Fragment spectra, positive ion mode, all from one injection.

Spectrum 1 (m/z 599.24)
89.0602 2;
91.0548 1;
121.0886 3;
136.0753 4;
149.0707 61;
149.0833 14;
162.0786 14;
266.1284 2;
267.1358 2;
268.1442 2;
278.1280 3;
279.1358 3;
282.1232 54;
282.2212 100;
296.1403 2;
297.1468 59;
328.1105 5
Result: Formula: undetermined. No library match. Eluted at 4.8 min.

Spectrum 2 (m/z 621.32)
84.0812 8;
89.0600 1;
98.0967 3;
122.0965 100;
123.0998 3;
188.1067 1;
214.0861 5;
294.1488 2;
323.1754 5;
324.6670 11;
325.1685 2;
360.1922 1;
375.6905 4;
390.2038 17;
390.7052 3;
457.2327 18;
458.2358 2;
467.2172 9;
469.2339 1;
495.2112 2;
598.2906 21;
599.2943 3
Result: Fragments with one fitting formula: 122.0965 C8H12N+, 84.0812 C5H10N+. Formula: undetermined. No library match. Eluted at 4.7 min.

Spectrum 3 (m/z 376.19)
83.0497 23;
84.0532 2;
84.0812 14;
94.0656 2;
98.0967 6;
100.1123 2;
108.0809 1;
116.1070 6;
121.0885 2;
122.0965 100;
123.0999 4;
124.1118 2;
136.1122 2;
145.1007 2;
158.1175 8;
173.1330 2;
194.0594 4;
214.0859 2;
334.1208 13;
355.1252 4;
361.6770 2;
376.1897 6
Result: Fragments with one fitting formula: 158.1175 C8H16NO2+, 122.0965 C8H12N+, 116.1070 C6H14NO+, 98.0967 C6H12N+, 84.0812 C5H10N+, 83.0497 C5H7O+. Formula: undetermined. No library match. Eluted at 4.8 min.

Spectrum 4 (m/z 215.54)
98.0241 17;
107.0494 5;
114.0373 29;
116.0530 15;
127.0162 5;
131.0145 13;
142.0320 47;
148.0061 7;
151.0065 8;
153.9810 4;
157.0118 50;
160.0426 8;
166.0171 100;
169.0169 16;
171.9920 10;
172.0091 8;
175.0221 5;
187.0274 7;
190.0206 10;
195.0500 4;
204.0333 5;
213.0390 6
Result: Formula: undetermined. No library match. Eluted at 4.7 min.

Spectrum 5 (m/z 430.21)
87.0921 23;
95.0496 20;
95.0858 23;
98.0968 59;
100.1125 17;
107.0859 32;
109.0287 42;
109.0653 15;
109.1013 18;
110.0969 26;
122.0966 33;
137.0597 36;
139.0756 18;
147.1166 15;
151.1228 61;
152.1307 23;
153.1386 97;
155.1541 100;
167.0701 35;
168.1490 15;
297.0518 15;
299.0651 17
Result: Fragments with one fitting formula: 168.1490 C9H18N3+, 155.1541 C9H19N2+, 153.1386 C9H17N2+, 151.1228 C9H15N2+, 147.1166 C11H15+, 122.0966 C8H12N+, 110.0969 C7H12N+, 109.1013 C8H13+, 109.0653 C7H9O+, 109.0287 C6H5O2+, 107.0859 C8H11+, 100.1125 C6H14N+, 98.0968 C6H12N+, 95.0858 C7H11+, 95.0496 C6H7O+, 87.0921 C4H11N2+. Formula: undetermined. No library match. Eluted at 4.8 min.

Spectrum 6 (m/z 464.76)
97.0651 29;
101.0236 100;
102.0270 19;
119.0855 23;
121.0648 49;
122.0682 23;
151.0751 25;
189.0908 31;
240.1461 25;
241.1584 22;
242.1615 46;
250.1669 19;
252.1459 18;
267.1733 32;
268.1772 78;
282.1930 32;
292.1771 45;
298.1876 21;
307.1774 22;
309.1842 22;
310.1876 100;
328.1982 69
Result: Fragments with one fitting formula: 121.0648 C8H9O+, 119.0855 C9H11+, 101.0236 C4H5O3+, 97.0651 C6H9O+. Formula: undetermined. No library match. Eluted at 4.7 min.

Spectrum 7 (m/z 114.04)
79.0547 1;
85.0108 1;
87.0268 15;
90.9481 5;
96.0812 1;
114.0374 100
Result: Formula: undetermined. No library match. Eluted at 4.7 min.

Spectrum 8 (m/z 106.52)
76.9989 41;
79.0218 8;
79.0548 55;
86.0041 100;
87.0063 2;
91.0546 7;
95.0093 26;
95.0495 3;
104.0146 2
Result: Formula: undetermined. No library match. Eluted at 4.5 min.

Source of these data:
Mass spectrometer: Q Exactive
Dose: 10 uM
Material: mixture of 137 standard compounds
Method: Q Exactive
Run type: standard
Project: 137 Standarts QE No Background
Accession: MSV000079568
